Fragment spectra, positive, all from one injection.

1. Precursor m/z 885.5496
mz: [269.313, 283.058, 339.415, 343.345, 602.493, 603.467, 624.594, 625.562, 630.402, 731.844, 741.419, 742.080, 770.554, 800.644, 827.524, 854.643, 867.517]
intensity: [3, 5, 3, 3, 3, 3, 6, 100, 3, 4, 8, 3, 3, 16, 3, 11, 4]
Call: Tentative composition C47H82O13P+. A better scan would help confirm this. RT 932 s.

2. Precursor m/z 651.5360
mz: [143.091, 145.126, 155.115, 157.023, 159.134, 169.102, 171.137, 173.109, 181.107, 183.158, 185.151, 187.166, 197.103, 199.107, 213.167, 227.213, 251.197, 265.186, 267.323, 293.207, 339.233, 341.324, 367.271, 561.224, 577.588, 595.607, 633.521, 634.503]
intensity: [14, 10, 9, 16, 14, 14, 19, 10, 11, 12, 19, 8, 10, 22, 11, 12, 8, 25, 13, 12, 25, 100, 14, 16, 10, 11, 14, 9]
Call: The ion is C43H71O4+. A better scan would help confirm this. Much of the strong signal is not assigned to this ion. RT 934 s.

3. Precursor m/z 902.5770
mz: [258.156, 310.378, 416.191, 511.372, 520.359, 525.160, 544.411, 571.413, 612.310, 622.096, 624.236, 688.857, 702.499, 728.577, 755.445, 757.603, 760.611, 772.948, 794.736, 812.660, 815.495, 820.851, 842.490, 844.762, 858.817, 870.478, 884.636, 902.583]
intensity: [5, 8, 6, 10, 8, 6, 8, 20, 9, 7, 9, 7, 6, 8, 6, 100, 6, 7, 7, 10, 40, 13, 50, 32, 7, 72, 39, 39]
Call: Tentative composition C47H85NO13P+. This ion alone may not settle the call. RT 937 s.

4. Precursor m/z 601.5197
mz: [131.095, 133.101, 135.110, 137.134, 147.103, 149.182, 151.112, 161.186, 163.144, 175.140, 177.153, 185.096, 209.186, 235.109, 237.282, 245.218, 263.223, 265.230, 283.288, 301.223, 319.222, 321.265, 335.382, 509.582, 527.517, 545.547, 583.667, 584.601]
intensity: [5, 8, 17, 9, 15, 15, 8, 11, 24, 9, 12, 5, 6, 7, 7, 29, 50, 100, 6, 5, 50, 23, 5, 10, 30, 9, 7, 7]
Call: Tentative composition C39H69O4+. Much of the strong signal is not assigned to this ion. RT 942 s.

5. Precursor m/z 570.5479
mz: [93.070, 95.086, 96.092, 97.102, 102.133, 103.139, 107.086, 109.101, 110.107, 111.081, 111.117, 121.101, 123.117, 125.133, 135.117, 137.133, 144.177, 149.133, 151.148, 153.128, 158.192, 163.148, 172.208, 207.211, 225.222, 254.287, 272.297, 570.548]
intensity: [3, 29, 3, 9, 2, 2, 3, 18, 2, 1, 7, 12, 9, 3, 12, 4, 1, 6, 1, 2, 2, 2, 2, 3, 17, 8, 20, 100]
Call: Fragments with one fitting formula: 163.148 C12H19+, 153.128 C10H17O+, 151.148 C11H19+, 149.133 C11H17+, 137.133 C10H17+, 135.117 C10H15+, 125.133 C9H17+, 123.117 C9H15+, 121.101 C9H13+, 111.117 C8H15+, 109.101 C8H13+, 107.086 C8H11+, 97.102 C7H13+, 95.086 C7H11+, 93.070 C7H9+. RT 942 s.

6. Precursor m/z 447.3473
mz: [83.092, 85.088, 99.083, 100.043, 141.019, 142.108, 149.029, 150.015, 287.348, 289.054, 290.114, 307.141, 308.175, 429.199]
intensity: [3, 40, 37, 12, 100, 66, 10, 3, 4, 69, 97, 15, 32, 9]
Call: C28H47O4+; most likely C28H46O4 as [M+H]+. No structure assigned. Much of the strong signal is not assigned to this ion. RT 943 s.

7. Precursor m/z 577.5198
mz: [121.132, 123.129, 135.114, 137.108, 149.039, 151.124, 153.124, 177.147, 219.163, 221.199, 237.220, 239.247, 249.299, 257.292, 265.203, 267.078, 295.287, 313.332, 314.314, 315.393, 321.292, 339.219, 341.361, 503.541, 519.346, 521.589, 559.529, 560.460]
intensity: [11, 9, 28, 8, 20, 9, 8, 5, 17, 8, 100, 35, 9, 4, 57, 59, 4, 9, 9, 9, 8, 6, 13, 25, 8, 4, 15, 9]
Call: Tentative composition C37H69O4+. RT 944 s.

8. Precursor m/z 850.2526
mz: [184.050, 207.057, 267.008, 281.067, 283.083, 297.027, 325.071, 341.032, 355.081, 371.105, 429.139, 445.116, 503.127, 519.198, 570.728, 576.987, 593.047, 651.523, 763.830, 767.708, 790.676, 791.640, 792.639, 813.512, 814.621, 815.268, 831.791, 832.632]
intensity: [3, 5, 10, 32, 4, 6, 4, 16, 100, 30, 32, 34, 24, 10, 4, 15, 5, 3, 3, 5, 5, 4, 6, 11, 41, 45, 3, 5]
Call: Reads as siloxane background ion. A better scan would help confirm this. Estimated probability 0.93. RT 949 s.

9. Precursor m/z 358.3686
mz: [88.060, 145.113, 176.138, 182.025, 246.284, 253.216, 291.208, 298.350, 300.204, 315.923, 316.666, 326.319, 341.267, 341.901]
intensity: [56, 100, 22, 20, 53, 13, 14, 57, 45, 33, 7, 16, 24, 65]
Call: Tentative composition C22H48NO2+. RT 951 s.

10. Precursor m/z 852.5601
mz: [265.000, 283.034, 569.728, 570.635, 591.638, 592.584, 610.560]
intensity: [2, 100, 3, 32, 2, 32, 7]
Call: Tentative composition C43H83NO13P+. A better scan would help confirm this. RT 956 s.

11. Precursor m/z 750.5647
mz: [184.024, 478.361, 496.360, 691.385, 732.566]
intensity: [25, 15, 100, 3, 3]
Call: Tentative composition C40H81NO9P+. A better scan would help confirm this. RT 956 s.

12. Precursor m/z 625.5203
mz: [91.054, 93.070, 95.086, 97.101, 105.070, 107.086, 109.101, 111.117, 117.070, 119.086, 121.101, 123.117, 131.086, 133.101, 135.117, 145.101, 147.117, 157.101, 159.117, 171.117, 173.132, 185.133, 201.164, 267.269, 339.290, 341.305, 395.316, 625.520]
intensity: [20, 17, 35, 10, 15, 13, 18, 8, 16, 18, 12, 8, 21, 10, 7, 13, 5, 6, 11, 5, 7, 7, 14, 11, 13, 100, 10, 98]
annotation: ["C7H7+", "C7H9+", "C7H11+", "C7H13+", "C8H9+", "C8H11+", "C8H13+", "C8H15+", "C9H9+", "C9H11+", "C9H13+", "C9H15+", "C10H11+", "C10H13+", "C10H15+", "C11H13+", "C11H15+", "C12H13+", "C12H15+", "C13H15+", "C13H17+", "C14H17+", "C15H21+", "C18H35O+", "C21H39O3+", "C21H41O3+", "C24H43O4+", "C41H69O4+ (precursor)"]
Call: Tentative composition C41H69O4+. RT 961 s.

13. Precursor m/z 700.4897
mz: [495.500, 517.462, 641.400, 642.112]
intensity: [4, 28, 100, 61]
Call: The ion is C36H72NNaO8P+. A better scan would help confirm this. RT 963 s.

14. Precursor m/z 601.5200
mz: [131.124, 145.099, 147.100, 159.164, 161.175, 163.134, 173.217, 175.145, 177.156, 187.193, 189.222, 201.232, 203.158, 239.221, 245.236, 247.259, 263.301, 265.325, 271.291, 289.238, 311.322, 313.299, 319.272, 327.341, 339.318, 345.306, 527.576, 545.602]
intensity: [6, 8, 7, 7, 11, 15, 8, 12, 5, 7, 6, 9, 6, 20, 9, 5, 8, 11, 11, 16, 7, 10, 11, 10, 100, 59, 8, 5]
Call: Tentative composition C39H69O4+. A better scan would help confirm this. Much of the strong signal is not assigned to this ion. RT 963 s.

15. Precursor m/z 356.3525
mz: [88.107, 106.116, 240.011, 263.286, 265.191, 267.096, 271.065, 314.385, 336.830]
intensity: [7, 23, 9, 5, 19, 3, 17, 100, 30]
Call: The ion is C22H46NO2+. Much of the strong signal is not assigned to this ion. RT 964 s.

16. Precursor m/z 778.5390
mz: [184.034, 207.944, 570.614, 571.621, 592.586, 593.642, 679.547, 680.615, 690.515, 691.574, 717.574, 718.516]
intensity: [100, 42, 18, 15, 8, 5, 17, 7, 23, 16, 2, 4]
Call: Tentative composition C44H77NO8P+. A better scan would help confirm this. RT 967 s.

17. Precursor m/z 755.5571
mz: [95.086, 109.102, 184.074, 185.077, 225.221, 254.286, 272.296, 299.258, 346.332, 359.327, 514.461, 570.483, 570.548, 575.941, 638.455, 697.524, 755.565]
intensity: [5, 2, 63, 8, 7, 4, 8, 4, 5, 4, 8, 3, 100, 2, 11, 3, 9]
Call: Candidate ion formulas, none certain: C45H75N2O7+ (score 0.13, explains 83%). RT 971 s.

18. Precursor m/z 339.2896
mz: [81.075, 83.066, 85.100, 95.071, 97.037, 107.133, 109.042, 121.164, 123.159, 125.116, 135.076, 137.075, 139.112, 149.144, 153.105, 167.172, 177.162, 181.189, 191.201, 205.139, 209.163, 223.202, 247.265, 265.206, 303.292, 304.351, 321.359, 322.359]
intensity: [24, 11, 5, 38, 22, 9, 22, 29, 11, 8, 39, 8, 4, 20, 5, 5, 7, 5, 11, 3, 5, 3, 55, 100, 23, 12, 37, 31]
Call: Tentative composition C21H39O3+. A better scan would help confirm this. Much of the strong signal is not assigned to this ion. RT 974 s.

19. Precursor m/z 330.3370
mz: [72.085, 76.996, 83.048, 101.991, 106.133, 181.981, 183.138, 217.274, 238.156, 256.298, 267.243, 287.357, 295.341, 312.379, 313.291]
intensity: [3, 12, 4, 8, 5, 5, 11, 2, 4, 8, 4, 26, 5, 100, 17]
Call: Tentative composition C20H44NO2+. Much of the strong signal is not assigned to this ion. RT 979 s.

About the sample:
Species: Homo sapiens
Instrument: LTQ Orbitrap Velos
Time: 48 h
Material: cells
Strain: HEK293T
Treatment: empty vector control (PLVX)
Dataset: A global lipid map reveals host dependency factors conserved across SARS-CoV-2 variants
